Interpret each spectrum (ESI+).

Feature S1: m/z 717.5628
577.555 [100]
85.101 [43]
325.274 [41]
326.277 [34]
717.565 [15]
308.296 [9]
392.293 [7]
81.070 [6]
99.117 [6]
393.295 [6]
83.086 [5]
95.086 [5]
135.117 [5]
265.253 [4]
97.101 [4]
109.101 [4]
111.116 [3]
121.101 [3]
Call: The ion is C40H79NO7P+. Class: Glycerophospholipids. The selected precursor is its M+1 isotope peak. Retention 16.1 min. CE 30.

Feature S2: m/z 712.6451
113.060 [100] C6H9O2+
339.289 [57] C21H39O3+
534.491 [26]
398.044 [25]
Call: Tentative composition C43H86NO6+. Retention 16.1 min. CE 30.

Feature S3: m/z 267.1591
258.311 [100]
69.069 [99] C5H9+
109.065 [97] C7H9O+
191.924 [93]
Call: Tentative composition C15H23O4+. Retention 16.1 min. CE 30.
Structure candidates for C15H22O4 [M+H]+, most likely first: 0.26 Zinniol, COc1c(C)c(OCC=C(C)C)cc(CO)c1CO; 0.03 ethyl 2-[1-(3-methylbut-2-enyl)-2,6-dioxocyclohexyl]acetate, CCOC(=O)CC1(CC=C(C)C)C(=O)CCCC1=O; 0.71 not listed

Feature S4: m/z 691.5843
691.584 [100] C41H80NaO6+ (precursor)
631.563 [4] C39H76NaO4+
281.287 [1]
551.546 [1]
419.272 [1]
400.766 [1]
Call: Likely formula C41H80O6 ([M+Na]+, ion C41H80NaO6+). This ion alone may not settle the call. Retention 16.1 min. CE 30.

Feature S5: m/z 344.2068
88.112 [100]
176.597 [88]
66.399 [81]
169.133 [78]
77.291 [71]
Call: Tentative composition C17H30NO6+. This ion alone may not settle the call. Some main peaks are unassigned, so the spectrum may be mixed. The spectrum may be mixed. Retention 16.1 min. CE 30.

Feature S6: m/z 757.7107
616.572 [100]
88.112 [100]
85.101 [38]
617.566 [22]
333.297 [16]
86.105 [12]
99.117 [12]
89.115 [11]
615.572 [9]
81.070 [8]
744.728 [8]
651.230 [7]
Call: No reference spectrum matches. No formula scored well. Low-mass fragments fit 99.117 C7H15+, 88.112 C5H14N+, 85.101 C6H13+, 81.070 C6H9+. The spectrum may be mixed. Retention 16.1 min. CE 30.

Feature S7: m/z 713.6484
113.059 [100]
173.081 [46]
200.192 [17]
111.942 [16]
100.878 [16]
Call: Tentative composition C43H86NO6+. Retention 16.1 min. CE 30.

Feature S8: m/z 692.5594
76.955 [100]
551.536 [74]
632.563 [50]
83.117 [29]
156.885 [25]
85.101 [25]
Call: Likely inorganic or metal-containing ion. The spectrum may be mixed. Retention 16.1 min. CE 30.

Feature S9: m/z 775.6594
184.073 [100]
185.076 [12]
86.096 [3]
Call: Likely the lipid SM 39:1;O2 (C44H89N2O6P, [M+H]+). The selected precursor is its M+2 isotope peak. Retention 16.1 min. CE 30.

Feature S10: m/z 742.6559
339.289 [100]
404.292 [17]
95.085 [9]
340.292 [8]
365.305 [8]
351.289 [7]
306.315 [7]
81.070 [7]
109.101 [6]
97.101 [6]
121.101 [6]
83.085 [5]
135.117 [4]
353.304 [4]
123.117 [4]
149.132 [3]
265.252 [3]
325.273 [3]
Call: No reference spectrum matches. Formula candidates: C44H88NO7+ 0.91. Assuming C44H88NO7+: peaks explained: 365.305 C23H41O3+, 351.289 C22H39O3+, 339.289 C21H39O3+, 306.315 C21H40N+, 135.117 C10H15+, 121.101 C9H13+, 109.101 C8H13+, 97.101 C7H13+, 95.085 C7H11+, 83.085 C6H11+, 81.070 C6H9+. The spectrum may be mixed. Retention 16.1 min. CE 30.

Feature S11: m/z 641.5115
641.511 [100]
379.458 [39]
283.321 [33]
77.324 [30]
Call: The ion is C39H70NaO5+. This ion alone may not settle the call. Some main peaks are unassigned, so the spectrum may be mixed. Retention 16.1 min. CE 30.

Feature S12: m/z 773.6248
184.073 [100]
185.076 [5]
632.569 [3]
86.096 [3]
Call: Lipid PC O-36:2 (C44H86NO7P, [M+H]+); chains and positions are not fixed. The selected precursor is its M+1 isotope peak. The spectrum may be mixed. Retention 16.1 min. CE 30.

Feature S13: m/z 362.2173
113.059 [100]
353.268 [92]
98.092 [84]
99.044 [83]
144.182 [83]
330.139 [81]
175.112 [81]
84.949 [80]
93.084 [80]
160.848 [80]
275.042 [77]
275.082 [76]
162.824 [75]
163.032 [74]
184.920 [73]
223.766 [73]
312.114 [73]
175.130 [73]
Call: Tentative composition C17H32NO7+. This scan alone may not settle the call. Some main peaks are unassigned, so the spectrum may be mixed. Retention 16.1 min. CE 30.

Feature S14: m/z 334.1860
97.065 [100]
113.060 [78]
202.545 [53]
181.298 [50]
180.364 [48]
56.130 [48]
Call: The ion is C15H28NO7+. This scan alone may not settle the call. Some main peaks are unassigned, so the spectrum may be mixed. Retention 16.1 min. CE 30.

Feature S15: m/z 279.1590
149.023 [100] C8H5O3+
87.852 [7]
78.026 [5]
Call: [M+H]+ of C16H22O4; a weak lead is Dibutyl phthalate, CCCCOC(=O)c1ccccc1C(=O)OCCCC or something close to it. Class: Benzene and substituted derivatives. This scan alone may not settle the call. Retention 16.1 min. CE 30.
Structure candidates for C16H22O4 [M+H]+, most likely first: 0.42 Dibutyl phthalate, CCCCOC(=O)c1ccccc1C(=O)OCCCC; 0.04 Octyl hydrogen phthalate, CCCCCCCCOC(=O)c1ccccc1C(=O)O; 0.04 Butyl isobutyl phthalate, CCCCOC(=O)c1ccccc1C(=O)OCC(C)C; 0.04 Diisobutyl phthalate, CC(C)COC(=O)c1ccccc1C(=O)OCC(C)C; 0.46 not listed

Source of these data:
Acquired on: Thermo Orbitrap ID-X Tribrid
Sample: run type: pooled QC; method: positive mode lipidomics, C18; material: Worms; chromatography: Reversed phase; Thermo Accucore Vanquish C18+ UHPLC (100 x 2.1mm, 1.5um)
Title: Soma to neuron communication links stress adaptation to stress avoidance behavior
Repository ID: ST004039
